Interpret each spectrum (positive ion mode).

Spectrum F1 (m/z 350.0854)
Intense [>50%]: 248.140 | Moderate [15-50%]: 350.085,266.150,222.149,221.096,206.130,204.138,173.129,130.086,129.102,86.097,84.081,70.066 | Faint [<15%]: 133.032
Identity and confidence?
The ion is C14H17NNaO8+. This ion alone may not settle the call. Much of the strong signal is not assigned to this ion. RT 126 s.

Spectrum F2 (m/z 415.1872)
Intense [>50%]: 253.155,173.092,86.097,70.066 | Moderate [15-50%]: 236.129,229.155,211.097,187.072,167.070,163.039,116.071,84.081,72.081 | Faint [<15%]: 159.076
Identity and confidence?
Ranked ion formulas (unconfirmed): C22H27N2O6+ (score 0.77, explains 97%). Top candidate: [M+H]+ of C22H26N2O6. If C22H27N2O6+: assigned ions: 253.155 C13H21N2O3+, 173.092 C7H13N2O3+, 86.097 C5H12N+, 70.066 C4H8N+. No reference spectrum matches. RT 131 s.

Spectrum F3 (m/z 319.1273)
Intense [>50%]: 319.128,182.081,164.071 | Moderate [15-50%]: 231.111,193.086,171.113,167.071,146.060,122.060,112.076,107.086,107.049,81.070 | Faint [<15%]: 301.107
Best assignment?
Fragments with one fitting formula: 171.113 C8H15N2O2+, 167.071 C9H11O3+, 112.076 C6H10NO+. Formula: undetermined. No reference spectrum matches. RT 152 s.

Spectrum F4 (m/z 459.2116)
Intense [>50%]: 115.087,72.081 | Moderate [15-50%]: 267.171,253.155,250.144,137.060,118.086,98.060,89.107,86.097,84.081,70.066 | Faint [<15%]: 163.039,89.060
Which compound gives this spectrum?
Fragments with one fitting formula: 115.087 C5H11N2O+, 98.060 C5H8NO+, 72.081 C4H10N+. Formula: undetermined. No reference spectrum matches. RT 160 s.

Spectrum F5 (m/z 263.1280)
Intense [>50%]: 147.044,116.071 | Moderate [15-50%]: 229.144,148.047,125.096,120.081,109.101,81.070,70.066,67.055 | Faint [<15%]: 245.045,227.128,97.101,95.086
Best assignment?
Fragments with one fitting formula: 120.081 C8H10N+, 116.071 C5H10NO2+, 70.066 C4H8N+. Formula: undetermined. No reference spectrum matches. RT 166 s.

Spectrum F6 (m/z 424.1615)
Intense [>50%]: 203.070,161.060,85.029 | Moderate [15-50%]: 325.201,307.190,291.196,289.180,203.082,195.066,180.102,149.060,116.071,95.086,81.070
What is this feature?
The ion is C20H26NO9+. This scan alone may not settle the call. RT 169 s.

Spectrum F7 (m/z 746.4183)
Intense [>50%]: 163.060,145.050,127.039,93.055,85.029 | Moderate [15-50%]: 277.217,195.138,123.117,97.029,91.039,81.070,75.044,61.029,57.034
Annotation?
Tentative composition C33H64NO17+. RT 195 s.

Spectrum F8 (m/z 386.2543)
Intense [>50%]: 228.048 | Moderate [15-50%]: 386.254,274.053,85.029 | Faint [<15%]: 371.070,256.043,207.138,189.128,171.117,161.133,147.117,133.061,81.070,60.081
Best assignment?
Fragments with one fitting formula: 161.133 C12H17+, 85.029 C4H5O2+, 60.081 C3H10N+. Formula: undetermined. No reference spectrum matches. RT 200 s.

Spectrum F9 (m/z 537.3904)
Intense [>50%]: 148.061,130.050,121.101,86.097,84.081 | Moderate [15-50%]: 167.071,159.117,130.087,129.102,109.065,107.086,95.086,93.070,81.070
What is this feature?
Peaks explained: 148.061 C5H10NO4+, 130.050 C5H8NO3+, 86.097 C5H12N+, 84.081 C5H10N+. Tentative composition C30H53N2O6+. RT 202 s.

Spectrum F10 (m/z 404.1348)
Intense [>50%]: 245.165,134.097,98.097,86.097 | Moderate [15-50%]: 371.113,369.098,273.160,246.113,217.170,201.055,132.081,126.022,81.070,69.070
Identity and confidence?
Neutral losses: H2O + NH3 to 369.098, C8H13NO5 to 201.055. Fragments with one fitting formula: 134.097 C9H12N+, 98.097 C6H12N+, 86.097 C5H12N+. Formula: undetermined. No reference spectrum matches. RT 203 s.

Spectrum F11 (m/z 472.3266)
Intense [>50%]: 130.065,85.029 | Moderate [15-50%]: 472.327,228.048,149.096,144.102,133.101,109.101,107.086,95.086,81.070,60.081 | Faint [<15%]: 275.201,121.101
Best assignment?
Likely formula C25H45NO7 ([M+H]+, ion C25H46NO7+). RT 205 s.

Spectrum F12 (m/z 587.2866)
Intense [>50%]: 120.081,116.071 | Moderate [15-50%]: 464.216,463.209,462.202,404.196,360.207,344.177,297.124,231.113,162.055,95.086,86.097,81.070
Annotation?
Fragments with one fitting formula: 120.081 C8H10N+, 116.071 C5H10NO2+, 86.097 C5H12N+. Formula: undetermined. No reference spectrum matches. RT 222 s.

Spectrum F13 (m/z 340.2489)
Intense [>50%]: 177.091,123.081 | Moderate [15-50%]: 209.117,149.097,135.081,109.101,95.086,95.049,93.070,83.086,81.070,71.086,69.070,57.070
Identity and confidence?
Likely formula C19H30O4 ([M+NH4]+, ion C19H34NO4+). RT 360 s.

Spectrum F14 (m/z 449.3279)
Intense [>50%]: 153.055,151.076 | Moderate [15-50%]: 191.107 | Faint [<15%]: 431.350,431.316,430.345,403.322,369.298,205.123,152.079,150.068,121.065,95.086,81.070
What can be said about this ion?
Fragments with one fitting formula: 153.055 C8H9O3+, 151.076 C9H11O2+, 81.070 C6H9+. Ranked ion formulas (unconfirmed): C27H45O5+ (score 0.73, explains 76%). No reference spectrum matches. RT 370 s.

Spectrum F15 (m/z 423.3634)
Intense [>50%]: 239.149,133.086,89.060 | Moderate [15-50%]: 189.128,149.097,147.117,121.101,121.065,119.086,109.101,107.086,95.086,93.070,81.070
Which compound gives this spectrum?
Tentative composition C30H47O+. This ion alone may not settle the call. RT 374 s.

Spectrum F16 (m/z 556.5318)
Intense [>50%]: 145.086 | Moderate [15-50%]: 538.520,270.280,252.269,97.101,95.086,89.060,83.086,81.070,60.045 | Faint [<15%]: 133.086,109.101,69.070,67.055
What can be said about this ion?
Fragments with one fitting formula: 145.086 C7H13O3+, 89.060 C4H9O2+, 81.070 C6H9+. Formula: undetermined. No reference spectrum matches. RT 385 s.

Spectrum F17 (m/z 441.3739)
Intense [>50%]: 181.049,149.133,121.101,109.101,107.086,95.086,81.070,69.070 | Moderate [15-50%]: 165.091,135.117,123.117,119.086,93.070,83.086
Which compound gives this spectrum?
Likely formula C30H48O2 ([M+H]+, ion C30H49O2+). RT 410 s.
Chance of each structure for C30H48O2 [M+H]+: allobetulone, CC1(C)CCC23CCC4(C)C(CCC5C6(C)CCC(=O)C(C)(C)C6CCC54C)C2C1OC3 (0.08); Canophyllal, CC1C(=O)CCC2C1(C)CCC1C2(C)CCC2(C)C3CC(C)(C)CCC3(C=O)CCC12C (0.06); not listed (0.86)

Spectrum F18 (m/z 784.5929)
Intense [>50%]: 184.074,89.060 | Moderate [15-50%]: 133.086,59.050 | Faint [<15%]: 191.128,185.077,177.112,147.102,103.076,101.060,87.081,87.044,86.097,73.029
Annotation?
Fragments with one fitting formula: 133.086 C6H13O3+, 89.060 C4H9O2+, 59.050 C3H7O+. Formula: undetermined. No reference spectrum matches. RT 417 s.

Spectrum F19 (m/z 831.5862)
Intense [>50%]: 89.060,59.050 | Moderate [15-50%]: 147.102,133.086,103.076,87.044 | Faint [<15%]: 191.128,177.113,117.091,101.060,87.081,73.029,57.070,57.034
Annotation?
Fragments with one fitting formula: 133.086 C6H13O3+, 89.060 C4H9O2+, 59.050 C3H7O+. Formula: undetermined. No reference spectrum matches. RT 486 s.

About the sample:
Source: Mus musculus
Instrument: Q Exactive
Study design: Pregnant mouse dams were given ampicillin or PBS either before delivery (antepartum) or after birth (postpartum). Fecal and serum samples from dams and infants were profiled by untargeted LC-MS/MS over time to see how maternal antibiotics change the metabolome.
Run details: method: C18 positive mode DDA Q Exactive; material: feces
Title: Maternal Infant Mouse Antibiotics
Keywords: antibiotics, milk
Accession: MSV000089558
